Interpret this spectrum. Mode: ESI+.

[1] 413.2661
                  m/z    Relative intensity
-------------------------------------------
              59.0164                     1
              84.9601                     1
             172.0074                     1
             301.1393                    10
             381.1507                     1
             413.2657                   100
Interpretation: Best ion formula, uncertain: C24H38NaO4+. RT = 1.5 min

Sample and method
Acquired on: Q Exactive
Sample metadata: run type: blank; method: C8 column, positive mode, Q Exactive
Data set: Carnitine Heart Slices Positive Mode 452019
